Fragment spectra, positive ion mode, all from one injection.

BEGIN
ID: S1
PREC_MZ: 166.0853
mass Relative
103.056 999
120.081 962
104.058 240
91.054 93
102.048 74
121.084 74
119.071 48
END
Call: [M+H]+ of C9H11NO2; best candidate, uncertain: Phenylalanine, NC(Cc1ccccc1)C(=O)O. It comes off at 1.0 min.
Assigned peaks: 91.054 C7H7+ loss of C2H5NO2; 103.056 C8H7+ loss of CH5NO2; 120.081 C8H10N+ loss of CH2O2
Candidates for C9H11NO2 [M+H]+, with the chance of each: Phenylalanine, NC(Cc1ccccc1)C(=O)O: 67%; something else: 33%

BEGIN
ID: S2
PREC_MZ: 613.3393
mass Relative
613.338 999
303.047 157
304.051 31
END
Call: [M+Na]+ of C26H54O14; best candidate, uncertain: HO-PEG13-OH, OCCOCCOCCOCCOCCOCCOCCOCCOCCOCCOCCOCCOCCO. Another ion of the same compound would help confirm this. It comes off at 4.1 min.

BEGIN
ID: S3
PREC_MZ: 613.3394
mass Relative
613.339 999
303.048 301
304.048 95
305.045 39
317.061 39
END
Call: [M+Na]+ of C26H54O14; best candidate, uncertain: HO-PEG13-OH, OCCOCCOCCOCCOCCOCCOCCOCCOCCOCCOCCOCCOCCO. Likely class: Organooxygen compounds. Another ion of the same compound would help confirm this. It comes off at 4.1 min.

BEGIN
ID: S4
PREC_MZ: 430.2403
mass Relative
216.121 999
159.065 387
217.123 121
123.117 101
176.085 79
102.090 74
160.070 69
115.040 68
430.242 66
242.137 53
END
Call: [M+H]+ of C21H35NO8, probably COC(=O)CCC(=O)OCCN1C(C)(C)CC(OC(=O)CCC(=O)OC)CC1(C)C. It comes off at 4.2 min.
Assigned peaks: 102.090 C5H12NO+; 115.040 C5H7O3+ from *C(=O)CCC(=O)OC; 123.117 C9H15+; 159.065 C7H11O4+ from *CCOC(=O)CCC(=O)OC; 216.121 C10H18NO4+; 242.137 C12H20NO4+ loss of C9H16O4; 430.242 C21H36NO8+ precursor
Candidates for C21H35NO8 [M+H]+, with the chance of each: COC(=O)CCC(=O)OCCN1C(C)(C)CC(OC(=O)CCC(=O)OC)CC1(C)C: 78%; something else: 22%

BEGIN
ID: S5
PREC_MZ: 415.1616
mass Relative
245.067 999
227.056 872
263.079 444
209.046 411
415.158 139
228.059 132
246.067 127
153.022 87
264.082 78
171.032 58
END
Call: Tentatively Noscapine, COc1ccc2c(c1OC)C(=O)OC2C1c2c(cc3c(c2OC)OCO3)CCN1C or a related isomer (C22H23NO7, [M+H]+). The selected precursor is its M+1 isotope peak. It comes off at 4.4 min.

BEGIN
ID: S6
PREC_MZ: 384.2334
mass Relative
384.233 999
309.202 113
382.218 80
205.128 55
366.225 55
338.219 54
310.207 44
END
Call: Tentative composition C18H35NNaO6+. A better scan would help confirm this. It comes off at 4.5 min.

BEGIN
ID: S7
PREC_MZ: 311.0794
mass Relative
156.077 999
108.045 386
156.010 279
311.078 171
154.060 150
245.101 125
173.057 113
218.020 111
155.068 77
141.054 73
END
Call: [M+H]+ of C12H14N4O4S, probably Sulfadimethoxine, COc1cc(NS(=O)(=O)c2ccc(N)cc2)nc(OC)n1. Likely class: Benzene and substituted derivatives. It comes off at 4.8 min.
Assigned peaks: 108.045 C6H6NO+; 141.054 C7H9O3+ loss of C5H6N4OS; 154.060 C6H8N3O2+ from *Nc1cc(OC)nc(OC)n1; 156.010 C6H6NO2S+ from *S(=O)(=O)c1ccc(N)cc1; 156.077 C6H10N3O2+ from *Nc1cc(OC)nc(OC)n1; 173.057 C6H9N2O4+ loss of C6H6N2S; 245.101 C12H13N4O2+ loss of H2O2S; 311.078 C12H15N4O4S+ precursor
Candidates for C12H14N4O4S [M+H]+, with the chance of each: Sulfadimethoxine, COc1cc(NS(=O)(=O)c2ccc(N)cc2)nc(OC)n1: 78%; sulphamoprine, COc1cc(OC)nc(NS(=O)(=O)c2ccc(N)cc2)n1: 9%; Sulfadoxine, COc1ncnc(NS(=O)(=O)c2ccc(N)cc2)c1OC: 5%; something else: 8%

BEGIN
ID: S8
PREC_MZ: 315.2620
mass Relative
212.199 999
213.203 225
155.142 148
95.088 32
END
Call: [M+H]+ of C17H34N2O3; best candidate, uncertain: 2-[3-(decanoylamino)propyl-dimethylazaniumyl]acetate, CCCCCCCCCC(=O)NCCC[N+](C)(C)CC(=O)[O-]. It comes off at 5.5 min.
Assigned peaks: 155.142 C10H19O+ loss of C7H16N2O2; 212.199 C13H26NO+ loss of C4H9NO2
Candidates for C17H34N2O3 [M+H]+, with the chance of each: 2-[3-(decanoylamino)propyl-dimethylazaniumyl]acetate, CCCCCCCCCC(=O)NCCC[N+](C)(C)CC(=O)[O-]: 54%; something else: 46%

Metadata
Study organism: Homo sapiens
MS platform: maXis
Preparation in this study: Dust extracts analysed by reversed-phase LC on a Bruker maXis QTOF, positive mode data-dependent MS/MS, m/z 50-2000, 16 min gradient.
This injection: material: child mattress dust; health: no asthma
Title: Mattress Dust
Repository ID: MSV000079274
